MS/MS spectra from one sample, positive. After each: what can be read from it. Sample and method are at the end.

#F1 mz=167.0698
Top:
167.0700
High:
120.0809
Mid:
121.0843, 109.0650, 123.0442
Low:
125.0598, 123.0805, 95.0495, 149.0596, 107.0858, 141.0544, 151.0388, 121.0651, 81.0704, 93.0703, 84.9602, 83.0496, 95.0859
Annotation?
Neutral losses: H2O to 149.0596, C2H2O to 125.0598. Fragments with one fitting formula: 125.0598 C7H9O2+, 123.0442 C7H7O2+, 121.0651 C8H9O+, 109.0650 C7H9O+, 107.0858 C8H11+, 95.0859 C7H11+, 95.0495 C6H7O+, 93.0703 C7H9+, 83.0496 C5H7O+, 81.0704 C6H9+. tR 0.6 min.

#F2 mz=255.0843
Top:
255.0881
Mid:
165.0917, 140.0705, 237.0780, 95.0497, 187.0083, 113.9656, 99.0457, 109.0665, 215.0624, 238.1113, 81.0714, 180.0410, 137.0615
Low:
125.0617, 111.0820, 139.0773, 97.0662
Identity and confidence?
Fragments with one fitting formula: 95.0497 C6H7O+. tR 0.6 min.

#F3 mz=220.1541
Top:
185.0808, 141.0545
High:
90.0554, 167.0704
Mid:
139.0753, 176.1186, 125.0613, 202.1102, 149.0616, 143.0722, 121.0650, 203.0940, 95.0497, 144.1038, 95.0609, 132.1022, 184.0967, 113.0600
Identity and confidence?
Ion formula C10H22NO4+; adduct and structure open. This ion alone may not settle the call. Some main peaks are unassigned, so the spectrum may be mixed. tR 0.6 min.

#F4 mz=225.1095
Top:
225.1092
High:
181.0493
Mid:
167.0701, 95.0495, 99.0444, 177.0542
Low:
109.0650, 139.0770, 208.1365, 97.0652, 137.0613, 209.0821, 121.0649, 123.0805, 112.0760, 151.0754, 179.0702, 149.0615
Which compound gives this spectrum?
C10H18NaO4+; most likely C10H18O4 as [M+Na]+. No structure assigned. tR 0.6 min.

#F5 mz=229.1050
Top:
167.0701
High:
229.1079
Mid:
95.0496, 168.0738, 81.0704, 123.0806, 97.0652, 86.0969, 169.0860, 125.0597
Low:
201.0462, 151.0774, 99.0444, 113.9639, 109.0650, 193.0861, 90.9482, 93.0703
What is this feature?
Fragments with one fitting formula: 93.0703 C7H9+, 86.0969 C5H12N+. tR 0.6 min.

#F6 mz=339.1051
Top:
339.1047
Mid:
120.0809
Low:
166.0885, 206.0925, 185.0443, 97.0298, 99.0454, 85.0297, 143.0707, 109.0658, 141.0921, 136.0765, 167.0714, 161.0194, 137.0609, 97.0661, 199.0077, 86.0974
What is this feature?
Fragments with one fitting formula: 143.0707 C7H11O3+, 120.0809 C8H10N+. Often a marker: 120.0809 (phenylalanine immonium); isomers are possible. tR 0.6 min.

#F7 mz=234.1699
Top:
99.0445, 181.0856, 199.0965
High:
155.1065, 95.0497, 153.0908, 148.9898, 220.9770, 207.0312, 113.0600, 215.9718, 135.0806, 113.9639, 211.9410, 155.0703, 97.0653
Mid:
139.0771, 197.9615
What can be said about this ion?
C11H24NO4+; most likely C11H20O4 as [M+NH4]+. No structure assigned. Some main peaks are unassigned, so the spectrum may be mixed. tR 0.6 min.

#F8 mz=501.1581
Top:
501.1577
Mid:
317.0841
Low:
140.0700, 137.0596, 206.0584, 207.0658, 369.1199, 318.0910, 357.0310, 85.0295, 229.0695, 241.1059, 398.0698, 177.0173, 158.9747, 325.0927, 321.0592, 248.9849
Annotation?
Tentatively COc1cc(OC)c(OC2OC(COC3OCC(O)(CO)C3O)C(O)C(O)C2O)c(OC)c1 or a related isomer (C20H30O13, [M+Na]+). Class: Organooxygen compounds. tR 0.6 min.
Peak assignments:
  m/z 137.0596 C8H9O2+
  m/z 206.0584 C11H10O4+•
  m/z 207.0658 C11H11O4+
  m/z 248.9849 C5H6NaO10+
  m/z 317.0841 C11H18NaO9+
  m/z 321.0592 C13H14NaO8+
  m/z 325.0927 C15H17O8+
  m/z 369.1199 C17H21O9+
  m/z 501.1577 C20H30NaO13+ precursor

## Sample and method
Source given for the study: drinking fountain
Acquired on: Q Exactive
Preparation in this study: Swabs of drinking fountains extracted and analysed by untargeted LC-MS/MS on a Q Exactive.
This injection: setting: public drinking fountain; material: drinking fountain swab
Study: Wide MS Course Human Habitat Group 5
